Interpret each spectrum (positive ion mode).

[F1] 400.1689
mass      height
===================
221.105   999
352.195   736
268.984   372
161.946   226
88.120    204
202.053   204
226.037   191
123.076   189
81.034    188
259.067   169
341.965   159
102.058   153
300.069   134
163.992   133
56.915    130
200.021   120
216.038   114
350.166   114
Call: Tentative composition C21H26N3O3S+. RT = 8.0 min

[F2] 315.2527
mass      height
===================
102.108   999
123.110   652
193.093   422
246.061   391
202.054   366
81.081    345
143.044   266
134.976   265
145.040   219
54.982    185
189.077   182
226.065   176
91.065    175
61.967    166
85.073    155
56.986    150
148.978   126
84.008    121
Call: Tentative composition C18H35O4+. Much of the strong signal is not assigned to this ion. RT = 8.1 min

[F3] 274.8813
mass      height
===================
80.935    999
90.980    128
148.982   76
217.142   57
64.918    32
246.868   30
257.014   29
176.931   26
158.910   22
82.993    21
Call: Reads as inorganic or metal-containing ion. (p = 0.65). RT = 8.2 min

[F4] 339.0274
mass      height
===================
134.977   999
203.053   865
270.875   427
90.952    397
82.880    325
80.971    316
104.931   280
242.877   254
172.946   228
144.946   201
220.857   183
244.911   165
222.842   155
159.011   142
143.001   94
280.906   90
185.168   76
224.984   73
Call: Reads as inorganic or metal-containing ion. (p = 0.65). RT = 8.1 min

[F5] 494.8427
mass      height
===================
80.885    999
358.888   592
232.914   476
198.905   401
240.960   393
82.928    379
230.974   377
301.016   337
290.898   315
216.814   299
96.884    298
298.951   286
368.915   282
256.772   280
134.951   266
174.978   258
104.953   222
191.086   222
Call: Reads as inorganic or metal-containing ion. (p = 0.65). RT = 8.0 min

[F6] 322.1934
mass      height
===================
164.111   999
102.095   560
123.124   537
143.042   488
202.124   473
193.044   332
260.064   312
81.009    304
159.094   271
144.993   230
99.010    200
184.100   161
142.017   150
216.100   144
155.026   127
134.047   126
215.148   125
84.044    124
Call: Formula: undetermined. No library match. RT = 8.2 min

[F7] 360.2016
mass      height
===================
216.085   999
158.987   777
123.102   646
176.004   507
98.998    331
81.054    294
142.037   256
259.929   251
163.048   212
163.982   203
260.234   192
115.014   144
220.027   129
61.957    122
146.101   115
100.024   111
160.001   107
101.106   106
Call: The ion is C17H30NO7+. A better scan would help confirm this. RT = 8.1 min

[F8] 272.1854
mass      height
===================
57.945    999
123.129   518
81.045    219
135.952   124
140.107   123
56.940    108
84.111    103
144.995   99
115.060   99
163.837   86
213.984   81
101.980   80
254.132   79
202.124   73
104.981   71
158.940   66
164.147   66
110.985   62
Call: The ion is C14H26NO4+. A better scan would help confirm this. Much of the strong signal is not assigned to this ion. RT = 8.0 min

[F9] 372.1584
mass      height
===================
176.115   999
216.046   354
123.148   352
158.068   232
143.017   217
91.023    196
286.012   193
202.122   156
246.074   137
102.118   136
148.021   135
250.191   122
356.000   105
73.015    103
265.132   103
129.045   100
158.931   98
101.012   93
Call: The ion is C19H23ClN5O+. A better scan would help confirm this. Much of the strong signal is not assigned to this ion. RT = 8.1 min

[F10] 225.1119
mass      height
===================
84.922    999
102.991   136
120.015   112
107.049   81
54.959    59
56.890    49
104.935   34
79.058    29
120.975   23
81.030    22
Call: The ion is C12H17O4+. A better scan would help confirm this. Much of the strong signal is not assigned to this ion. RT = 8.2 min

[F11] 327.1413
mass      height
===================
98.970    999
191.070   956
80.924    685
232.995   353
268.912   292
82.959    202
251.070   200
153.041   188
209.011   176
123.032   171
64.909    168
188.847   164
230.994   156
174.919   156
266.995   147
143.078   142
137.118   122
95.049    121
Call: Formula: undetermined. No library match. RT = 8.2 min

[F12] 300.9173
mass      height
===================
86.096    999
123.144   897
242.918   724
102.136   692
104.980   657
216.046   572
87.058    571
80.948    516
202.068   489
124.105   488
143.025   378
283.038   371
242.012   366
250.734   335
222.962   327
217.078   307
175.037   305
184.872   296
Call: Formula: undetermined. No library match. RT = 8.1 min

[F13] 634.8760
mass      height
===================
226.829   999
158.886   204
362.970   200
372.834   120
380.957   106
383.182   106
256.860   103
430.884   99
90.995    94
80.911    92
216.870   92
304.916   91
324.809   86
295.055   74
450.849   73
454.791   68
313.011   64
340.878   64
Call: Reads as inorganic or metal-containing ion. (p = 0.65). RT = 8.1 min

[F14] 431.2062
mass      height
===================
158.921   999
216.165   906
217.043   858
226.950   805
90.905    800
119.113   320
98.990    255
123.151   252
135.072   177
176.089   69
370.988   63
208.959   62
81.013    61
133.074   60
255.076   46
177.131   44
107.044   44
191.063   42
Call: Tentative composition C24H31O7+. Much of the strong signal is not assigned to this ion. RT = 8.1 min

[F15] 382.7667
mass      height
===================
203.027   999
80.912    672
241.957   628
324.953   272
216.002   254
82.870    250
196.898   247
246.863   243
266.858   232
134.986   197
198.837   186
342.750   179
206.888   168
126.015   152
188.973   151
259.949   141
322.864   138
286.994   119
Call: Reads as inorganic or metal-containing ion. (p = 0.65). RT = 8.2 min

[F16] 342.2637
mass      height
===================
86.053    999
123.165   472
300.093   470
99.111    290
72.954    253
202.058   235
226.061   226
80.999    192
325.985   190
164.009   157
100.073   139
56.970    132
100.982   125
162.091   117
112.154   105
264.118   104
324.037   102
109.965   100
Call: Tentative composition C19H36NO4+. A better scan would help confirm this. Much of the strong signal is not assigned to this ion. RT = 8.2 min

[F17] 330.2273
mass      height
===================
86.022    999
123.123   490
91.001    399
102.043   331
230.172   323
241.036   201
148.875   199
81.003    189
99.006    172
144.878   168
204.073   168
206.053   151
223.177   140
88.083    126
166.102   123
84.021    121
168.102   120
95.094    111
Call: Tentative composition C17H32NO5+. Much of the strong signal is not assigned to this ion. RT = 8.1 min

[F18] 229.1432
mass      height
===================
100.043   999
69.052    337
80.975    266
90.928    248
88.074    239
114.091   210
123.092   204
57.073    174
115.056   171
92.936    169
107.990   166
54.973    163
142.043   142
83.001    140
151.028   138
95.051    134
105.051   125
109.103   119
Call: Formula: undetermined. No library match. RT = 8.2 min

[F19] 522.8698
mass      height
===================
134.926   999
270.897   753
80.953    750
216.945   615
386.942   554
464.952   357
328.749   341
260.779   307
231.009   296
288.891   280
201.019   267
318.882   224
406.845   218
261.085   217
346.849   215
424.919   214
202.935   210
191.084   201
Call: Reads as inorganic or metal-containing ion. (p = 0.65). RT = 8.2 min

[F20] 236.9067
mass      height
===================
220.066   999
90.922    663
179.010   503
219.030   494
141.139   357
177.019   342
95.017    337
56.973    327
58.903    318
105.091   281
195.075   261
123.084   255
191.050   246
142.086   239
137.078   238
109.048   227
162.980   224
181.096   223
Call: Formula: undetermined. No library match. RT = 8.2 min

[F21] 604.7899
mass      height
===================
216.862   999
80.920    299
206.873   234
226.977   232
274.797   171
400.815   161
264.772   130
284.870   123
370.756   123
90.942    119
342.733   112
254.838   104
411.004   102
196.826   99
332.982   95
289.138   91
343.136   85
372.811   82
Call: Reads as inorganic or metal-containing ion. (p = 0.65). RT = 8.0 min

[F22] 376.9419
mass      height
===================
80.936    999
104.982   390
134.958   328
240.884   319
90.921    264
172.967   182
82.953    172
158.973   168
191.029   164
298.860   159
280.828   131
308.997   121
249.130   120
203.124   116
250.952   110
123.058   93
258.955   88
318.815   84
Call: Reads as inorganic or metal-containing ion. (p = 0.65). RT = 8.1 min

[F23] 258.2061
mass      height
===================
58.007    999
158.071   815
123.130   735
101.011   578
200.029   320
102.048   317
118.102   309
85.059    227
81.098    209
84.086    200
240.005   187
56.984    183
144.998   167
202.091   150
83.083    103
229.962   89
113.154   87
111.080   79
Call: Tentative composition C14H28NO3+. A better scan would help confirm this. Much of the strong signal is not assigned to this ion. RT = 8.0 min

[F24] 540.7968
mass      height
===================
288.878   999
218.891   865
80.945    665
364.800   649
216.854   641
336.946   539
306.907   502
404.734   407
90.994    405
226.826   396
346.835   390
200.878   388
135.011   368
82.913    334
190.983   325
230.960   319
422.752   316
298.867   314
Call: Reads as inorganic or metal-containing ion. (p = 0.65). RT = 8.2 min

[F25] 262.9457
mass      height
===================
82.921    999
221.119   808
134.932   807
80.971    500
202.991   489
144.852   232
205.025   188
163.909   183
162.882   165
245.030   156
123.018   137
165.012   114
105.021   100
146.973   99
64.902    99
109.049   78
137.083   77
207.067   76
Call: Formula: undetermined. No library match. RT = 8.0 min

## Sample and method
Organism or sample type: Homo sapiens
Acquired on: Orbitrap Eclipse
Study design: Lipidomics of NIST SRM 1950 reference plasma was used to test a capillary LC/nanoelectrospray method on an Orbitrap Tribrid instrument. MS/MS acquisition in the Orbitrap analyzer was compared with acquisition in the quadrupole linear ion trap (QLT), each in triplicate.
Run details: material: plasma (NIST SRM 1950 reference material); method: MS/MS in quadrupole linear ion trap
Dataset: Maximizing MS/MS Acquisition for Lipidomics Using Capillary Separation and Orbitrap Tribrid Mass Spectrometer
